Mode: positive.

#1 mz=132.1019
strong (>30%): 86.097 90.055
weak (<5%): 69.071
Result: Tentatively Leucine, CC(C)CC(N)C(=O)O or a related isomer (C6H13NO2, [M+H]+). Class: Carboxylic acids and derivatives. Confidence 0.55. RT 0.3 min.
Fragment ions: m/z 90.055 C3H8NO2+ loss of C3H6; m/z 86.097 C5H12N+ loss of CH2O2; m/z 69.071 C5H9+ loss of CH5NO2
Chance of each structure for C6H13NO2 [M+H]+: Leucine, CC(C)CC(N)C(=O)O: 55%; Isoleucine, CCC(C)C(N)C(=O)O: 6%; something else: 39%

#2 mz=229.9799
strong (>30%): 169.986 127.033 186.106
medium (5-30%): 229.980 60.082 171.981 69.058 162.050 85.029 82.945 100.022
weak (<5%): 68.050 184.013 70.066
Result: No confident match or formula. RT 0.3 min.

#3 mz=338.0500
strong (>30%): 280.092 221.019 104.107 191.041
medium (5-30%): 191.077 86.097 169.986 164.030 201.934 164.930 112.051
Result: Small ions: 112.051 C4H6N3O+, 104.107 C5H14NO+, 86.097 C5H12N+. Often a marker: 104.107 (choline); isomers are possible. RT 0.3 min.

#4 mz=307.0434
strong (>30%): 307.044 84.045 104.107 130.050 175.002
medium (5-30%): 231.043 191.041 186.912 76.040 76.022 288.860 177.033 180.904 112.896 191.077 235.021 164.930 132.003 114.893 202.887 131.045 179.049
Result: C10H12KN4O5+; most likely C10H12N4O5 as [M+K]+. No structure assigned. Another ion of the same compound would help confirm this. Confidence 0.80. RT 0.3 min.
Fragment ions: m/z 307.044 C10H12KN4O5+ precursor; m/z 191.041 C4H7N4O5+ loss of C6H5K; m/z 175.002 C5H4KN4O+ loss of C5H8O4; m/z 131.045 C4H7N2O3+ loss of C6H5KN2O2; m/z 130.050 C5H8NO3+ loss of C5H4KN3O2; m/z 84.045 C4H6NO+; m/z 76.040 C2H6NO2+

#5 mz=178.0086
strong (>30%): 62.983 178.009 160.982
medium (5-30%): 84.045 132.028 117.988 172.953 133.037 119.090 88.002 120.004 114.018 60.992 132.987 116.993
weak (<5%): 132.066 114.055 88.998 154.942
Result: Reads as inorganic or metal-containing ion. A better scan would help confirm this. Confidence 0.78. RT 0.3 min.

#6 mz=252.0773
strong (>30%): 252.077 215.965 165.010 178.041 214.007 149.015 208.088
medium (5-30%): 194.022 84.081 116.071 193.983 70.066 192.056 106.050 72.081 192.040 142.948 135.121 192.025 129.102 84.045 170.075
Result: Composition C9H15N3NaO2S+; not identified further. Class: Carboxylic acids and derivatives. Another ion of the same compound would help confirm this. Confidence 0.98. RT 0.3 min.
Fragment ions: m/z 252.077 C9H15N3NaO2S+ precursor; m/z 208.088 C8H15N3NaS+ loss of CO2; m/z 192.056 C7H11N3NaS+ loss of C2H4O2; m/z 178.041 C6H9N3NaS+ loss of C3H6O2; m/z 170.075 C7H12N3S+ loss of C2H3NaO2; m/z 165.010 C5H6N2NaOS+ loss of C4H9NO; m/z 149.015 C5H6N2NaS+ loss of C4H9NO2; m/z 129.102 C6H13N2O+ loss of C3H2NNaOS; m/z 116.071 C5H10NO2+ loss of C4H5N2NaS; m/z 84.081 C5H10N+ loss of C4H5N2NaO2S; m/z 84.045 C4H6NO+ loss of C5H9N2NaOS; m/z 72.081 C4H10N+ loss of C5H5N2NaO2S; m/z 70.066 C4H8N+ loss of C5H7N2NaO2S

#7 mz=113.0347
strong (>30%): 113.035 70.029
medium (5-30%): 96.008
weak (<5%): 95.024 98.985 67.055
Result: [M+H]+ of C4H4N2O2, probably Uracil, O=c1cc[nH]c(=O)[nH]1. Class: Diazines. Confidence 0.80. RT 0.3 min.
Fragment ions: m/z 113.035 C4H5N2O2+ precursor; m/z 96.008 C4H2NO2+ loss of NH3; m/z 95.024 C4H3N2O+ loss of H2O; m/z 70.029 C3H4NO+ loss of HNCO
Chance of each structure for C4H4N2O2 [M+H]+: Uracil, O=c1cc[nH]c(=O)[nH]1: 80%; something else: 20%

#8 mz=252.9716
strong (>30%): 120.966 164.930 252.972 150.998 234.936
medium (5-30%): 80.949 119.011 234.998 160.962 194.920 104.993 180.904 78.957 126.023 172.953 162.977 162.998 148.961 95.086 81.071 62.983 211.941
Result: Unknown. RT 0.4 min.

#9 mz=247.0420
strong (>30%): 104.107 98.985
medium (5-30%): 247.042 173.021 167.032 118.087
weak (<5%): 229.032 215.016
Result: Best ion formula, uncertain: C7H12NaO8+. Much of the strong signal is not assigned to this ion. RT 0.4 min.

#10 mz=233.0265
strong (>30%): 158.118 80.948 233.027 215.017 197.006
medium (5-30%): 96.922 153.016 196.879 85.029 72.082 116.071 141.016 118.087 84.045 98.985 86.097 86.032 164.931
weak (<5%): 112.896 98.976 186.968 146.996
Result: C6H10NaO8+; most likely C6H10O8 as [M+Na]+. No structure assigned. RT 0.4 min.

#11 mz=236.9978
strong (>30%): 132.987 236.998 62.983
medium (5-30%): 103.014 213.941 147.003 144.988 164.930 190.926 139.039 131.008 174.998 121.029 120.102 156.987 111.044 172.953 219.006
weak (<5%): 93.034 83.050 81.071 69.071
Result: Unknown. RT 0.4 min.

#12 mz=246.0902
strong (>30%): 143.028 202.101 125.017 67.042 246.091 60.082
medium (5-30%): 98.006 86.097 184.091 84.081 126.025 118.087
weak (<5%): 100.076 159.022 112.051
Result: Tentatively C[N+](C)(C)C(Cc1cnc(SO)[nH]1)C(=O)O or a related isomer (C9H16N3O3S, [M]+). Class: Carboxylic acids and derivatives. Confidence 0.51. RT 0.4 min.
Fragment ions: m/z 246.091 C9H16N3O3S+ precursor; m/z 202.101 C8H16N3OS+ loss of CO2; m/z 184.091 C8H14N3S+ loss of CH2O3; m/z 159.022 C5H7N2O2S+ loss of C4H9NO; m/z 143.028 C5H7N2OS+ loss of C4H9NO2; m/z 125.017 C5H5N2S+ loss of C4H11NO3; m/z 118.087 C5H12NO2+ loss of C4H4N2OS; m/z 112.051 C4H6N3O+ loss of C5H10O2S; m/z 100.076 C5H10NO+ loss of C4H6N2O2S; m/z 98.006 C4H4NS+ loss of C5H12N2O3; m/z 86.097 C5H12N+ loss of C4H4N2O3S; m/z 84.081 C5H10N+ loss of C4H6N2O3S; m/z 60.082 C3H10N+ loss of C6H6N2O3S
Chance of each structure: C[N+](C)(C)C(C(=O)[O-])C(O)c1c[nH]c(=S)[nH]1 as [M+H]+: 27%; C[N+](C)(C)C(Cc1cnc(SO)[nH]1)C(=O)O as [M]+: 21%; something else: 52%

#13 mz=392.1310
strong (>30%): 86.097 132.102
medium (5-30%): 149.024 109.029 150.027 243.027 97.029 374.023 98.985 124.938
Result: Small ions: 132.102 C6H14NO2+, 109.029 C6H5O2+, 97.029 C5H5O2+, 86.097 C5H12N+. Often a marker: 86.097 (leucine or isoleucine immonium); isomers are possible. Candidate ion formulas, none certain: C17H23NNaO8+ (score 0.22, explains 68%). RT 0.4 min.

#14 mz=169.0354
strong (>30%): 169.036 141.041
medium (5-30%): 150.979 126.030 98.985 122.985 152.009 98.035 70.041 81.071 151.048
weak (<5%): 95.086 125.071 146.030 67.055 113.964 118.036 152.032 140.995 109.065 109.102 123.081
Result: Tentatively Uric acid, O=c1[nH]c(=O)c2[nH]c(O)nc2[nH]1 (C5H4N4O3, [M+H]+). RT 0.4 min.

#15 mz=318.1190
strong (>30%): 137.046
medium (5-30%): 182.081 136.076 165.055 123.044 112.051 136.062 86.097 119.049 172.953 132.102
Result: Small ions: 112.051 C4H6N3O+, 86.097 C5H12N+. Candidate ion formulas, none certain: C14H16N5O4+ (score 0.35, explains 89%); C14H24NO3S2+ (score 0.28, explains 73%). RT 0.4 min.

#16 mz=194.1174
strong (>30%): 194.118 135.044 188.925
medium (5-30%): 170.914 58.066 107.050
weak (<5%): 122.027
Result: Tentatively (4-carboxyphenyl)methyl-trimethylazanium, C[N+](C)(C)Cc1ccc(C(=O)O)cc1 or a related isomer (C11H16NO2, [M]+). Confidence 0.51. RT 0.5 min.
Fragment ions: m/z 194.118 C11H16NO2+ precursor; m/z 135.044 C8H7O2+ loss of C3H9N; m/z 107.050 C7H7O+ loss of C4H9NO; m/z 58.066 C3H8N+ loss of C8H8O2
Chance of each structure for C11H16NO2 [M]+: (4-carboxyphenyl)methyl-trimethylazanium, C[N+](C)(C)Cc1ccc(C(=O)O)cc1: 45%; (3-carboxyphenyl)methyl-trimethylazanium, C[N+](C)(C)Cc1cccc(C(=O)O)c1: 3%; something else: 52%

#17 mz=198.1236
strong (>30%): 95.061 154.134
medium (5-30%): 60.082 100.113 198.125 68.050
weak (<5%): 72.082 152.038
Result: Tentatively Hercynine, C[N+](C)(C)C(Cc1cnc[nH]1)C(=O)[O-] (C9H15N3O2, [M+H]+). Class: Carboxylic acids and derivatives. Confidence 0.69. RT 0.5 min.
Fragment ions: m/z 198.125 C9H16N3O2+ precursor; m/z 154.134 C8H16N3+ loss of CO2; m/z 100.113 C6H14N+ loss of C3H2N2O2; m/z 95.061 C5H7N2+ loss of C4H9NO2; m/z 72.082 C4H10N+ loss of C5H6N2O2; m/z 68.050 C4H6N+ loss of C5H10N2O2; m/z 60.082 C3H10N+ loss of C6H6N2O2
Chance of each structure for C9H15N3O2 [M+H]+: Hercynine, C[N+](C)(C)C(Cc1cnc[nH]1)C(=O)[O-]: 69%; something else: 31%

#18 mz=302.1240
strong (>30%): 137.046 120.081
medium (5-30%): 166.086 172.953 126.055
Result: Small ions: 120.081 C8H10N+. Often a marker: 120.081 (phenylalanine immonium); isomers are possible. Candidate ion formulas, none certain: C14H24NO2S2+ (score 0.38, explains 69%). RT 0.5 min.

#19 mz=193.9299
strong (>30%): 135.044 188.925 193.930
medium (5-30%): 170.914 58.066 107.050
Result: Reads as inorganic or metal-containing ion. A better scan would help confirm this. Confidence 0.78. RT 0.5 min.

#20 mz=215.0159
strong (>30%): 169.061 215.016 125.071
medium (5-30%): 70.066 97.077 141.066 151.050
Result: Not annotated. RT 0.5 min.

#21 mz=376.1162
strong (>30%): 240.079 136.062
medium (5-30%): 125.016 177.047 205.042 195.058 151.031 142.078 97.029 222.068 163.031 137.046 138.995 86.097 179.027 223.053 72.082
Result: Small ions: 137.046 C5H5N4O+, 136.062 C5H6N5+, 97.029 C5H5O2+, 86.097 C5H12N+, 72.082 C4H10N+. Often a marker: 136.062 (protonated adenine); isomers are possible. Candidate ion formulas, none certain: C17H19ClN5O3+ (score 0.15, explains 95%). RT 0.5 min.

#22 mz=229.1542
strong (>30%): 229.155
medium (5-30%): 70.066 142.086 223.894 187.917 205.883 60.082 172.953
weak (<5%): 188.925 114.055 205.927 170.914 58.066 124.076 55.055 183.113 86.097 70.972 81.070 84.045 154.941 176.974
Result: C11H21N2O3+; most likely C11H20N2O3 as [M+H]+. No structure assigned. Confidence 0.76. RT 0.5 min.
Fragment ions: m/z 229.155 C11H21N2O3+ precursor; m/z 183.113 C9H15N2O2+ loss of C2H6O; m/z 142.086 C7H12NO2+ loss of C4H9NO; m/z 124.076 C7H10NO+ loss of C4H11NO2; m/z 114.055 C5H8NO2+ loss of C6H13NO; m/z 86.097 C5H12N+ loss of C6H9NO3; m/z 84.045 C4H6NO+ loss of C7H15NO2; m/z 81.070 C6H9+ loss of C5H12N2O3; m/z 70.066 C4H8N+ loss of C7H13NO3; m/z 60.082 C3H10N+ loss of C8H11NO3; m/z 58.066 C3H8N+ loss of C8H13NO3; m/z 55.055 C4H7+ loss of C7H14N2O3

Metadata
Sample origin: Mus musculus
Instrument: Q Exactive Plus
Study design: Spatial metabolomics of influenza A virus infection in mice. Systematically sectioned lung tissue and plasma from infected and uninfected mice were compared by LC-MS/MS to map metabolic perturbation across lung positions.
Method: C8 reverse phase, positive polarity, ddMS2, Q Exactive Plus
Latitude and longitude as deposited: 35.19 N, 97.44 W
Extract: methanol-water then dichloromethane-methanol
Health: healthy
Treatment: uninfected control
Material: lung tissue
Title: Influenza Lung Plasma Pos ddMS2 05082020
